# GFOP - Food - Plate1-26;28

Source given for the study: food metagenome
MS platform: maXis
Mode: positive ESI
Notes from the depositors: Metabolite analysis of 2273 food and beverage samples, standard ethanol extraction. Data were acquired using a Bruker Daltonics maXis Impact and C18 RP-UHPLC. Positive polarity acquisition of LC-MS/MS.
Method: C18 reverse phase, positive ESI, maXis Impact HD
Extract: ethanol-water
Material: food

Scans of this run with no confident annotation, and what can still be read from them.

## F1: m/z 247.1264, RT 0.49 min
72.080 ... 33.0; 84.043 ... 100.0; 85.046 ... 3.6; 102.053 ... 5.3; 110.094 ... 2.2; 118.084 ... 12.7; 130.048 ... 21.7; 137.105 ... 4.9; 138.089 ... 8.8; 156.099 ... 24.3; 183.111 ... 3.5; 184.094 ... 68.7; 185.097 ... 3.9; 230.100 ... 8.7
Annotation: Ion formula C10H19N2O5+; adduct and structure open. This scan alone may not settle the call.

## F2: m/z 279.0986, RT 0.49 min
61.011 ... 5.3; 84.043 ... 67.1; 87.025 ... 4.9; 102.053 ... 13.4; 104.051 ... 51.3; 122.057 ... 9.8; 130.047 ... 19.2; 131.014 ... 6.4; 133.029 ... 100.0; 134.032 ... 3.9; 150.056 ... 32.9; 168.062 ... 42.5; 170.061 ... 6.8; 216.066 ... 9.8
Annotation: Ion formula C10H19N2O5S+; adduct and structure open. This scan alone may not settle the call.

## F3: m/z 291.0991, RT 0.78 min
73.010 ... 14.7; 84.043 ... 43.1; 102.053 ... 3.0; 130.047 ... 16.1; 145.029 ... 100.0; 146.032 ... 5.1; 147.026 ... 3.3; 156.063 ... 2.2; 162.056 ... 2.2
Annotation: Ion formula C11H19N2O5S+; adduct and structure open. This scan alone may not settle the call.

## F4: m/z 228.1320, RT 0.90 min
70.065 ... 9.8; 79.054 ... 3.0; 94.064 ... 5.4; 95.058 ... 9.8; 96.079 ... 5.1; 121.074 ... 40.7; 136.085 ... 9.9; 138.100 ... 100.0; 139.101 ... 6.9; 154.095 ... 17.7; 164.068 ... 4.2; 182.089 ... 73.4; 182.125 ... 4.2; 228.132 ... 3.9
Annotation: Tentative composition C10H18N3O3+. This scan alone may not settle the call.

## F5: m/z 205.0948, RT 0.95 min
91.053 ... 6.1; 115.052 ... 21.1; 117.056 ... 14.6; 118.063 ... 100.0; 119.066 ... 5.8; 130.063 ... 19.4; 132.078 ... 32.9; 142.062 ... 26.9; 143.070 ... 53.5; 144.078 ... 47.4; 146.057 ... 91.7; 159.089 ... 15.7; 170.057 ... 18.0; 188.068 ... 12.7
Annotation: Tentative composition C11H13N2O2+. This scan alone may not settle the call. Some main peaks are unassigned, so the spectrum may be mixed.

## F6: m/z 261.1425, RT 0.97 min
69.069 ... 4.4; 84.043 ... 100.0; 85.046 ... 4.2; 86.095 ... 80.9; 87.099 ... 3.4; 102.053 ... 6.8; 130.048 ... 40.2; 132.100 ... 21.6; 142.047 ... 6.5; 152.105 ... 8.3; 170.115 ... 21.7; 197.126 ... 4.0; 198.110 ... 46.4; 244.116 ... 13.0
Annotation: Ion formula C11H21N2O5+; adduct and structure open. This scan alone may not settle the call.

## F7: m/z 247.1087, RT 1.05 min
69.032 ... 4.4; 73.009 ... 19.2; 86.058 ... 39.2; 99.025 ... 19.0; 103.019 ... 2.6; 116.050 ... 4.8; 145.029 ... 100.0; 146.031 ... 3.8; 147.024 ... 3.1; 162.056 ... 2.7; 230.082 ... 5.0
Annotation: Tentative composition C10H19N2O3S+. This scan alone may not settle the call. Some main peaks are unassigned, so the spectrum may be mixed.

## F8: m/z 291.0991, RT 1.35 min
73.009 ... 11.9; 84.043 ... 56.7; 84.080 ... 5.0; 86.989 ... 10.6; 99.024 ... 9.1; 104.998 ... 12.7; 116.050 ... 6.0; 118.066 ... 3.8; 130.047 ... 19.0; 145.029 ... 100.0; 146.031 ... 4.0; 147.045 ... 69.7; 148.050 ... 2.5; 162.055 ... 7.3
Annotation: Ion formula C11H19N2O5S+; adduct and structure open. This scan alone may not settle the call.

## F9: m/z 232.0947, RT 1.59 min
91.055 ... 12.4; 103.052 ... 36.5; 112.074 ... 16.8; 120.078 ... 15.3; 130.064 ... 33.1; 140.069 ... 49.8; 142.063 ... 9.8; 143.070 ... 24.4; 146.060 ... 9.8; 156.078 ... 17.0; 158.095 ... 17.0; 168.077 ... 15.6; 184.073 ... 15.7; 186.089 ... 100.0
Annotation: Precursor loses CH2O2 to 186.089, C2H2O3 to 158.095. Small ions: 91.055 C7H7+.

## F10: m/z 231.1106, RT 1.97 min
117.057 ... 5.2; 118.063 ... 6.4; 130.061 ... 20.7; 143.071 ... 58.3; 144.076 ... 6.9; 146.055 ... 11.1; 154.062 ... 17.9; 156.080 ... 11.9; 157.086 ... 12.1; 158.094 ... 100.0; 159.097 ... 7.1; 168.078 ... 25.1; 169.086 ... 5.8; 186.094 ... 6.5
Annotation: Ion formula C13H15N2O2+; adduct and structure open. This scan alone may not settle the call. Some main peaks are unassigned, so the spectrum may be mixed.

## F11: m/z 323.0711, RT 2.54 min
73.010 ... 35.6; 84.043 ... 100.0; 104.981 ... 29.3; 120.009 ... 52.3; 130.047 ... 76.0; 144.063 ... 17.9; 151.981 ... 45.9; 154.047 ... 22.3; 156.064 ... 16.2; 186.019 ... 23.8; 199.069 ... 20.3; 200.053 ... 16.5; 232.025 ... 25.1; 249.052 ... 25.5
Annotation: Ranked ion formulas (unconfirmed): C7H17N4NaO7P+ (score 0.11, explains 78%).

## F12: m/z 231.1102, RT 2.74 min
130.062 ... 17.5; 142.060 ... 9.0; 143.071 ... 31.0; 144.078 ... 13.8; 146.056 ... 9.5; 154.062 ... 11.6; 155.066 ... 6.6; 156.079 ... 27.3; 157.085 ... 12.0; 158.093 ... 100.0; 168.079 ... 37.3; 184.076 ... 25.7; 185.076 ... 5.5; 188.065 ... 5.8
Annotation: Tentative composition C13H15N2O2+. This scan alone may not settle the call. Some main peaks are unassigned, so the spectrum may be mixed.

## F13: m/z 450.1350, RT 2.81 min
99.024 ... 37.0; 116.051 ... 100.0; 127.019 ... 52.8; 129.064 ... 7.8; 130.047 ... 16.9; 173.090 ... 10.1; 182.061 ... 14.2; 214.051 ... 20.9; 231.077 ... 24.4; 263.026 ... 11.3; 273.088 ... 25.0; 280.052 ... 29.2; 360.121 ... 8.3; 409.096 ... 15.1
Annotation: Tentative composition C17H28N3O7S2+. Class: Carboxylic acids and derivatives. (p = 0.80).
Fragment ions: 127.019: C4H5N3S+• | 231.077: C15H9N3+• | 263.026: C6H15O7S2+ (loss of C11H13N3) | 273.088: C11H17N2O4S+ (loss of C6H11NO3S) | 360.121: C14H22N3O6S+ (loss of C3H6OS) | 409.096: C14H23N3O7S2+•

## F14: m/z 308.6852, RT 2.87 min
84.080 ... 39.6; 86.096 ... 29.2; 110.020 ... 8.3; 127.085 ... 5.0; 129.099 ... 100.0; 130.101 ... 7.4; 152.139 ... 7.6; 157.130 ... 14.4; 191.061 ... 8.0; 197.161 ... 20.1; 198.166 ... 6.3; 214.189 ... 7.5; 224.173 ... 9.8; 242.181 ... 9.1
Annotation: Small ions: 86.096 C5H12N+, 84.080 C5H10N+.

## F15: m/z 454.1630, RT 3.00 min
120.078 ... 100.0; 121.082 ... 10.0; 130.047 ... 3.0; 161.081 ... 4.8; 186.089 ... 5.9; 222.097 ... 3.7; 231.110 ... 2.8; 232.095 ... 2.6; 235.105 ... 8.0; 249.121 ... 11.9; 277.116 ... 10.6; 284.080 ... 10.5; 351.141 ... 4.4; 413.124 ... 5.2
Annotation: Likely formula C20H27N3O7S ([M+H]+, ion C20H28N3O7S+). Class: Carboxylic acids and derivatives. (p = 0.82).
Structure candidates for C20H27N3O7S [M+H]+, most likely first: 0.16 C=CC[S+]([O-])CC(NC(=O)C(Cc1ccccc1)NC(=O)CCC(N)C(=O)O)C(=O)O (in silico) | 0.84 something else
Fragment ions: 161.081: C7H13O4+ | 249.121: C13H17N2O3+ | 284.080: C9H18NO7S+ (loss of C11H10N2)

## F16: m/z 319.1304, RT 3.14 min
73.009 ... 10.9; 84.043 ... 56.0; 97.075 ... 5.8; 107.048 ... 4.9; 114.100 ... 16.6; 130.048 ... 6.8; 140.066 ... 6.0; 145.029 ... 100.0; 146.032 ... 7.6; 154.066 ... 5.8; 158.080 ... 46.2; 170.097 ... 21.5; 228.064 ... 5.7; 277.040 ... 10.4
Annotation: Likely formula C13H22N2O5S ([M+H]+, ion C13H23N2O5S+).

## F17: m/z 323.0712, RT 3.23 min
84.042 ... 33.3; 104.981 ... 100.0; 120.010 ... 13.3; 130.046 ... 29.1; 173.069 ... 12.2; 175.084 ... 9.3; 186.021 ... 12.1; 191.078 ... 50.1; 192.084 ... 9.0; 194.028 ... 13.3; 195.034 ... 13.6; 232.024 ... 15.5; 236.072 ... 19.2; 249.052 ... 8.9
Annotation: [M+H]+ of C11H18N2O5S2, probably gamma-glutamyl-S-allylmercaptocysteine, C=CCSSCC(NC(=O)CCC(N)C(=O)O)C(=O)O. Class: Carboxylic acids and derivatives. (p = 0.72).
Structure candidates for C11H18N2O5S2 [M+H]+, most likely first: 0.72 gamma-glutamyl-S-allylmercaptocysteine, C=CCSSCC(NC(=O)CCC(N)C(=O)O)C(=O)O | 0.28 something else
Fragment ions: 104.981: C2HO5+ | 186.021: C7H8NO3S+ (loss of C4H11NO2S) | 195.034: C9H9NO2S+• | 249.052: C8H13N2O5S+ (loss of C3H6S)

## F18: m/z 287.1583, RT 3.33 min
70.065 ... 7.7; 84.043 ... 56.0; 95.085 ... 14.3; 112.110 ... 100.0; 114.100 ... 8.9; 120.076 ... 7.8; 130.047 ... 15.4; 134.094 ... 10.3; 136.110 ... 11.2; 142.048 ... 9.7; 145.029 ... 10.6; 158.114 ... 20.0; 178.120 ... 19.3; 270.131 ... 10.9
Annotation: Small ions: 95.085 C7H11+, 70.065 C4H8N+.

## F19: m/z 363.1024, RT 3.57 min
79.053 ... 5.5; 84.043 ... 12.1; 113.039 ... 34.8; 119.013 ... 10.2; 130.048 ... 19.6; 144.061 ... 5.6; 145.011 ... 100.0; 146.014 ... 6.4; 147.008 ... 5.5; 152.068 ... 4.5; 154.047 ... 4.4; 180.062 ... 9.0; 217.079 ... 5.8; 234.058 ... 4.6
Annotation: Tentative composition C14H23N2O5S2+. This scan alone may not settle the call.

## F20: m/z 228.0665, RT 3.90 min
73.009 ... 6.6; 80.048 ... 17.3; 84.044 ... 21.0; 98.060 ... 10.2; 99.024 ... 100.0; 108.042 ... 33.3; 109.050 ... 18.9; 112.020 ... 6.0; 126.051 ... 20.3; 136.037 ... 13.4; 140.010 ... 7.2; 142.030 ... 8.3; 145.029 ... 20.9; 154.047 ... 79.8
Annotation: Tentative composition C10H14NO3S+. This spectrum alone may not be enough to confirm it.

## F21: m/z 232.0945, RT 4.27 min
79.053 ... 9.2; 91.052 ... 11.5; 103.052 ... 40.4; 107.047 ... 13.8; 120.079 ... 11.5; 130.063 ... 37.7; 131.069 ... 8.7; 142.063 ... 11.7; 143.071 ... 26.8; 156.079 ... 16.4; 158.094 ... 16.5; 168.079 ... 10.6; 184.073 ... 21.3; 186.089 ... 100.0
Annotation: Precursor loses CH2O2 to 186.089, CH2O2 + H2O to 168.079, C2H2O3 to 158.094, C5H7NO3 to 103.052. Small ions: 143.071 C7H11O3+.

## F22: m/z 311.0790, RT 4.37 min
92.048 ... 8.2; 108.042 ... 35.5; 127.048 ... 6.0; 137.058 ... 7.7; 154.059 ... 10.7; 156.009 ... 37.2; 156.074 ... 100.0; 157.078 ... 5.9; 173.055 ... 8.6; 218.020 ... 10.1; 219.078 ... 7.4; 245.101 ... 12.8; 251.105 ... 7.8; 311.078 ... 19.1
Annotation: Tentative composition C12H15N4O4S+. This scan alone may not settle the call. Some main peaks are unassigned, so the spectrum may be mixed.

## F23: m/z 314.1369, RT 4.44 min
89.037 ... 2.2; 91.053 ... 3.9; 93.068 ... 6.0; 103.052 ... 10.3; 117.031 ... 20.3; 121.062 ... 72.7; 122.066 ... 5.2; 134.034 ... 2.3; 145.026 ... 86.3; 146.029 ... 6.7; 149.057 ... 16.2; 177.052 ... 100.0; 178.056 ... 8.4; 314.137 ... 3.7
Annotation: Ion formula C18H20NO4+; adduct and structure open. This scan alone may not settle the call. Some main peaks are unassigned, so the spectrum may be mixed.

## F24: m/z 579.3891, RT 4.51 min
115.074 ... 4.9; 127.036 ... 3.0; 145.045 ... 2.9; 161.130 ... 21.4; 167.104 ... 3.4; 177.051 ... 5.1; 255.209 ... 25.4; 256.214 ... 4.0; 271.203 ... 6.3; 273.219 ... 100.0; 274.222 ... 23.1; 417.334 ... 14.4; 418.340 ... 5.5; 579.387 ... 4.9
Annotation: [M+H]+ of C33H54O8; a weak lead is Timosaponin a1, CC1CCC2(OC1)OC1CC3C4CCC5CC(OC6OC(CO)C(O)C(O)C6O)CCC5(C)C4CCC3(C)C1C2C or something close to it. This scan alone may not settle the call. (p = 0.57).
Structure candidates, most likely first: 0.32 Timosaponin a1, CC1CCC2(OC1)OC1CC3C4CCC5CC(OC6OC(CO)C(O)C(O)C6O)CCC5(C)C4CCC3(C)C1C2C as [M+H]+ | 0.03 Asparagoside B, CC(CCC1(O)OC2CC3C4CCC5CC(O)CCC5(C)C4CCC3(C)C2C1C)COC1OC(CO)C(O)C(O)C1O as [M+H-H2O]+ | 0.65 something else
Fragment ions: 255.209: C19H27+ | 273.219: C19H29O+ | 417.334: C27H45O3+ (loss of C6H10O5) | 579.387: C33H55O8+ (precursor)

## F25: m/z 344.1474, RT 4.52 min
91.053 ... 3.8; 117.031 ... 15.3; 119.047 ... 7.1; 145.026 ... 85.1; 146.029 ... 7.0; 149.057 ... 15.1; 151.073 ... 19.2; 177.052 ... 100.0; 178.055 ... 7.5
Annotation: Tentative composition C19H22NO5+. This scan alone may not settle the call. Some main peaks are unassigned, so the spectrum may be mixed.

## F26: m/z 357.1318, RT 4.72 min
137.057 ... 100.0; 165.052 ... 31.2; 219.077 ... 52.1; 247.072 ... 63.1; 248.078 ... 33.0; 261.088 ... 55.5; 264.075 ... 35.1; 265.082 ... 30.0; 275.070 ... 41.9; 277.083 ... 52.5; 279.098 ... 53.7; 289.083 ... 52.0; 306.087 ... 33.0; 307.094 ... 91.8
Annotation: Tentative composition C20H21O6+. This scan alone may not settle the call. Some main peaks are unassigned, so the spectrum may be mixed.

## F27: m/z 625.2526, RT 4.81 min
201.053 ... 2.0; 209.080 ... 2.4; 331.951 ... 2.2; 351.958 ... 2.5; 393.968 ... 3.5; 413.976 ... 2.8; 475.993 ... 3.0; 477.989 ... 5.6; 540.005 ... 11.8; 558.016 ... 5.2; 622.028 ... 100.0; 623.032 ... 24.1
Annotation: Tentative composition C36H37N2O8+. Some main peaks are unassigned, so the spectrum may be mixed.

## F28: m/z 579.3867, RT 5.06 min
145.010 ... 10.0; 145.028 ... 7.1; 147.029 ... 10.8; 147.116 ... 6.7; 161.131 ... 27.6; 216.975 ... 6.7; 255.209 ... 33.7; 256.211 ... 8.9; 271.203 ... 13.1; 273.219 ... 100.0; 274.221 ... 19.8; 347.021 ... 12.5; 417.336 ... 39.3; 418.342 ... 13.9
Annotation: Precursor loses C6H10O5 to 417.336. Small ions: 147.116 C11H15+.

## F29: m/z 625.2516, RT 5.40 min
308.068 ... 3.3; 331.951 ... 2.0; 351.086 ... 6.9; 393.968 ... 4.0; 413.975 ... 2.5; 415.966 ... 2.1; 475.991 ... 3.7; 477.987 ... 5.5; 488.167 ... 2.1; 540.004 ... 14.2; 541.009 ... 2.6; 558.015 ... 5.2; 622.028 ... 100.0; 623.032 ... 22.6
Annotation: Tentative composition C36H37N2O8+. Some main peaks are unassigned, so the spectrum may be mixed.
